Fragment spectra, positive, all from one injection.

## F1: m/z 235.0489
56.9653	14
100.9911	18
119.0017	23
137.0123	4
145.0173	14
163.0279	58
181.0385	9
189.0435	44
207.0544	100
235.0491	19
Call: Likely metal adduct ion. Elutes at 24 s.

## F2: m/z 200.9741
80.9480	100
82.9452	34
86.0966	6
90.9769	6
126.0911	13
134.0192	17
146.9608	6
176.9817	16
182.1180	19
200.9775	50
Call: Likely inorganic or metal-containing ion. A better scan would help confirm this. Elutes at 14 s.

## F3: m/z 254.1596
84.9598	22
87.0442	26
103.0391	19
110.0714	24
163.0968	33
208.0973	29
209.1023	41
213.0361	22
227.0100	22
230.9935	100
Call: Ion formula C11H20N5O2+; adduct and structure open. A better scan would help confirm this. Elutes at 23 s.

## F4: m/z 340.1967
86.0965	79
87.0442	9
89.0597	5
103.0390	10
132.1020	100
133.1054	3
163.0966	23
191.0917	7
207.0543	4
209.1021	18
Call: Tentative composition C14H30NO8+. Elutes at 25 s.
Fragment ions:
- 86.0965 = C5H12N+
- 87.0442 = C4H7O2+
- 89.0597 = C4H9O2+
- 103.0390 = C4H7O3+
- 132.1020 = C6H14NO2+
- 163.0966 = C7H15O4+
- 191.0917 = C8H15O5+
- 209.1021 = C8H17O6+

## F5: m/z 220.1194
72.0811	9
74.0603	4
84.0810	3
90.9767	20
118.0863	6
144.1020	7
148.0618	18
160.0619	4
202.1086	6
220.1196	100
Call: Ion formula C10H14N5O+; adduct and structure open. A better scan would help confirm this. Elutes at 18 s.
Fragment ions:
- 72.0811 = C4H10N+
- 74.0603 = C3H8NO+
- 84.0810 = C5H10N+
- 148.0618 = C6H6N5+ (C4H8O lost)
- 160.0619 = C7H6N5+ (C3H8O lost)
- 202.1086 = C10H12N5+ (H2O lost)
- 220.1196 = C10H14N5O+ precursor

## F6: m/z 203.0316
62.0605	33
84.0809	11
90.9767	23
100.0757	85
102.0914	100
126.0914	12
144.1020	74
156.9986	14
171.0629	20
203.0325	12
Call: No formula scored well. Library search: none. Elutes at 17 s.

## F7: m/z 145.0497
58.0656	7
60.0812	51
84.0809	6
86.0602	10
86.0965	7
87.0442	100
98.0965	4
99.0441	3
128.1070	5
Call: Ion formula C6H9O4+; adduct and structure open. A better scan would help confirm this. Elutes at 16 s.
Fragment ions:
- 87.0442 = C4H7O2+ (C2H2O2 lost)

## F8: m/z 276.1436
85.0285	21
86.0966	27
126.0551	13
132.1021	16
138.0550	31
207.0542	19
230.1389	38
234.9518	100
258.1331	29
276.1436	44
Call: Tentative composition C12H22NO6+. Likely class: Carboxylic acids and derivatives. Elutes at 24 s.
Fragment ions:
- 85.0285 = C4H5O2+
- 86.0966 = C5H12N+
- 126.0551 = C6H8NO2+
- 132.1021 = C6H14NO2+
- 138.0550 = C7H8NO2+
- 230.1389 = C11H20NO4+ (CH2O2 lost)
- 258.1331 = C12H20NO5+ (H2O lost)
- 276.1436 = C12H22NO6+ precursor

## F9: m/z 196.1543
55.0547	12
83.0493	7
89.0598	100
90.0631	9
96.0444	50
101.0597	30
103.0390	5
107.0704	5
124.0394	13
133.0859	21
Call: C8H22NO4+; most likely C8H18O4 as [M+NH4]+. No structure assigned. Elutes at 23 s.
Fragment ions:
- 55.0547 = C4H7+
- 83.0493 = C5H7O+
- 89.0598 = C4H9O2+
- 101.0597 = C5H9O2+ (C3H13NO2 lost)
- 103.0390 = C4H7O3+ (C4H15NO lost)
- 107.0704 = C4H11O3+ (C4H11NO lost)

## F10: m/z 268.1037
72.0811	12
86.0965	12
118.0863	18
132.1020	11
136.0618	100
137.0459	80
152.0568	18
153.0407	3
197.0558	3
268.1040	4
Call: Likely Adenosine, Nc1ncnc2c1ncn2C1OC(CO)C(O)C1O (C10H13N5O4, [M+H]+). Likely class: Purine nucleosides. Elutes at 22 s.
Fragment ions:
- 72.0811 = C4H10N+
- 136.0618 = C5H6N5+ protonated adenine
- 137.0459 = C5H5N4O+
- 152.0568 = C5H6N5O+
- 268.1040 = C10H14N5O4+ precursor
Chance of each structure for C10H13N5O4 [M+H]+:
- Adenosine, Nc1ncnc2c1ncn2C1OC(CO)C(O)C1O 77%
- none of these 23%

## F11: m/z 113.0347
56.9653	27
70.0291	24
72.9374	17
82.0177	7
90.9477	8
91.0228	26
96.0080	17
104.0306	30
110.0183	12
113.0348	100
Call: Ion formula C4H5N2O2+; adduct and structure open. Elutes at 23 s.

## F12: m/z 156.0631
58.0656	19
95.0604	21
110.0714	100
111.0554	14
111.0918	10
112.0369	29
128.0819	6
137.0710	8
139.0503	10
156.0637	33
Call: Ion formula C5H11NNaO3+; adduct and structure open. Another ion of the same compound would help confirm this. Elutes at 19 s.

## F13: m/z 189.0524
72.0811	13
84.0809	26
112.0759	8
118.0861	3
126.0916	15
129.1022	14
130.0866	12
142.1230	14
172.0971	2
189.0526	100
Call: Fragments with one fitting formula: 112.0759 C6H10NO+, 84.0809 C5H10N+, 72.0811 C4H10N+. Commonly read as 84.0809 (lysine or pipecolate immonium), though other structures fit. No formula scored well. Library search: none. Elutes at 17 s.

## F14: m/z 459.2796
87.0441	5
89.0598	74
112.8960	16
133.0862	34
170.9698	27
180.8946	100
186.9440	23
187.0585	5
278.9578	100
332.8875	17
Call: Tentative composition C20H43O11+. A better scan would help confirm this. Much of the strong signal is not assigned to this ion. Elutes at 14 s.

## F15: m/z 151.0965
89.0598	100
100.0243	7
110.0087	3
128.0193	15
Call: [M+H]+ of C6H14O4; best candidate, uncertain: Triethylene glycol, OCCOCCOCCO. Likely class: Organooxygen compounds. Elutes at 24 s.
Fragment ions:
- 89.0598 = C4H9O2+ (C2H6O2 lost)
Chance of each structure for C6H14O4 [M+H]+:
- Triethylene glycol, OCCOCCOCCO 58%
- none of these 42%

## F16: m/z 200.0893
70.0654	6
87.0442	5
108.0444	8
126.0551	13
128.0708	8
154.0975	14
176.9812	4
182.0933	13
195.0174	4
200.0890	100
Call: Tentative composition C7H15NNaO4+. Another ion of the same compound would help confirm this. Elutes at 19 s.

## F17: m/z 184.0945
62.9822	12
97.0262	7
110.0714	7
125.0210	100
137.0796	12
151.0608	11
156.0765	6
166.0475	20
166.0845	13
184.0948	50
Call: Ion formula C7H15NNaO3+; adduct and structure open. A better scan would help confirm this. Elutes at 16 s.
Fragment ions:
- 97.0262 = C3H6NaO2+ (C4H9NO lost)
- 125.0210 = C4H6NaO3+ (C3H9N lost)
- 166.0845 = C7H13NNaO2+ (H2O lost)
- 184.0948 = C7H15NNaO3+ precursor
Chance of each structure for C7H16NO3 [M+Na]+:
- Carnitine, C[N+](C)(C)CC(O)CC(=O)O 36%
- none of these 64%

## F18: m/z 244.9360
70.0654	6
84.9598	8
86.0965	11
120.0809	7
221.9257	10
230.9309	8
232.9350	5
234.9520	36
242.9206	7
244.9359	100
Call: Likely inorganic or metal-containing ion. Elutes at 13 s.

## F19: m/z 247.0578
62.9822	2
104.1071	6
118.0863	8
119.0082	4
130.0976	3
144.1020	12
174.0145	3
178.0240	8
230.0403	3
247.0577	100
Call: Fragments with one fitting formula: 130.0976 C5H12N3O+, 118.0863 C5H12NO2+. No formula scored well. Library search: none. Elutes at 17 s.

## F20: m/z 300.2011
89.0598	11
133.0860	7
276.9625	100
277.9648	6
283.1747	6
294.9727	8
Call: Tentative composition C12H30NO7+. A better scan would help confirm this. Much of the strong signal is not assigned to this ion. Elutes at 14 s.

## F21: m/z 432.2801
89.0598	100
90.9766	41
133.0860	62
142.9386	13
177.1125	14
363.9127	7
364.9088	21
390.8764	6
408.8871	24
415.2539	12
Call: C18H38O10, seen as [M+NH4]+; assigned to Nonaethylene glycol, OCCOCCOCCOCCOCCOCCOCCOCCOCCO. A better scan would help confirm this. Elutes at 14 s.
Fragment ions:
- 89.0598 = C4H9O2+
- 177.1125 = C8H17O4+
- 415.2539 = C18H39O10+ (NH3 lost)
Chance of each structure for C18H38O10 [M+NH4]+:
- Nonaethylene glycol, OCCOCCOCCOCCOCCOCCOCCOCCOCCO 91%
- none of these 9%

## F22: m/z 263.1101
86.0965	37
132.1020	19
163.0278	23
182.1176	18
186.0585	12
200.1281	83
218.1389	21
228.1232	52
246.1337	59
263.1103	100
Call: Fragments with one fitting formula: 132.1020 C6H14NO2+, 86.0965 C5H12N+. Commonly read as 86.0965 (leucine or isoleucine immonium), though other structures fit. No formula scored well. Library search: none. Elutes at 22 s.

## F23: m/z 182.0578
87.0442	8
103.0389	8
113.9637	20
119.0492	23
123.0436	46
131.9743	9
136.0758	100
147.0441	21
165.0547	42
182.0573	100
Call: Fragments with one fitting formula: 103.0389 C4H7O3+, 87.0442 C4H7O2+. No formula scored well. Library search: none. Elutes at 19 s.

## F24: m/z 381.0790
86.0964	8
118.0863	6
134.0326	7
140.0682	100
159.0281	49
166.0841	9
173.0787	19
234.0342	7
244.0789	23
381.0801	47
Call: Tentative composition C15H18NaO10+. Another ion of the same compound would help confirm this. Elutes at 20 s.

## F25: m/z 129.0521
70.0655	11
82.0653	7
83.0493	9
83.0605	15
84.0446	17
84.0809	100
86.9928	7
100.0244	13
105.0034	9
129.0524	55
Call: Fragments with one fitting formula: 84.0446 C4H6NO+, 83.0605 C4H7N2+. Commonly read as 84.0446 (glutamate or glutamine fragment), though other structures fit. No formula scored well. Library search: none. Elutes at 19 s.

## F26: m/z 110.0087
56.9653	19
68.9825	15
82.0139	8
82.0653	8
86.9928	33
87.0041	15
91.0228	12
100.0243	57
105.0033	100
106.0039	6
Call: Reads as magnesium adduct ion (MgC3H4NO2+). Elutes at 21 s.

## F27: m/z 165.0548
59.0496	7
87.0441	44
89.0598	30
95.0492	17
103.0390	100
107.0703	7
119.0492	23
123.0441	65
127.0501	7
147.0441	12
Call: Ion formula C9H9O3+; adduct and structure open. Elutes at 23 s.

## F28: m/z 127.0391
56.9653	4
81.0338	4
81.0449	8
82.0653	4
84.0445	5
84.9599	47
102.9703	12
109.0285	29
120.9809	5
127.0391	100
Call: Ion formula C6H7O3+; adduct and structure open. A better scan would help confirm this. Elutes at 15 s.

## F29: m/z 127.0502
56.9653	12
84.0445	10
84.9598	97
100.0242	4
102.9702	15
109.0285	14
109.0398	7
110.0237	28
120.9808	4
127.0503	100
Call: C5H7N2O2+; most likely C5H6N2O2 as [M+H]+. No structure assigned. Elutes at 24 s.

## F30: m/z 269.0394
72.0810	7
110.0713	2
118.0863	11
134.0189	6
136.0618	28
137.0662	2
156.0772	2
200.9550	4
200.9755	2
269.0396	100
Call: No formula scored well. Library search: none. Elutes at 18 s.

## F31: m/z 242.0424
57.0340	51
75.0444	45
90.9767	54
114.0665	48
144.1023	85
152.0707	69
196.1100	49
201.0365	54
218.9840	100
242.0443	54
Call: Tentative composition C8H13KNO5+. Another ion of the same compound would help confirm this. Elutes at 20 s.

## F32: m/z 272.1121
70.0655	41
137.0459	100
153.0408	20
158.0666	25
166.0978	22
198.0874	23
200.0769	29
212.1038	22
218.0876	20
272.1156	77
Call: Fragments with one fitting formula: 137.0459 C5H5N4O+, 70.0655 C4H8N+. Commonly read as 70.0655 (proline immonium), though other structures fit. No formula scored well. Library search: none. Elutes at 22 s.

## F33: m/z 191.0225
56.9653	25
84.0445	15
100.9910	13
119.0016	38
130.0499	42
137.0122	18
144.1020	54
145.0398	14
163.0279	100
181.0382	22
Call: Reads as calcium adduct ion (CaC5H11O5+). Elutes at 22 s.

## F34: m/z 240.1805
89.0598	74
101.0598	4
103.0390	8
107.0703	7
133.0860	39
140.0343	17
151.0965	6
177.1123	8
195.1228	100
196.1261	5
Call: Likely 3,6,9,12-Tetraoxatetradecan-1-ol, CCOCCOCCOCCOCCO (C10H22O5, [M+NH4]+). Likely class: Organooxygen compounds. Elutes at 24 s.
Fragment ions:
- 89.0598 = C4H9O2+
- 103.0390 = C4H7O3+
- 107.0703 = C4H11O3+
- 151.0965 = C6H15O4+ (C4H11NO lost)
- 177.1123 = C8H17O4+ (C2H9NO lost)
- 195.1228 = C8H19O5+ (C2H7N lost)
Chance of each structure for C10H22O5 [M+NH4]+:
- 3,6,9,12-Tetraoxatetradecan-1-ol, CCOCCOCCOCCOCCO 72%
- none of these 28%

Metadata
Organism: Homo sapiens
Instrument: Q Exactive
Study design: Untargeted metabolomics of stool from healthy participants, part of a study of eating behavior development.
Method: C18 RP-UHPLC, Q Exactive, positive mode
Material: stool
Extract: ethanol-water (9:1)
Clinical group: healthy
Study: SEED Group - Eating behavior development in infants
Tags: Metabolomics
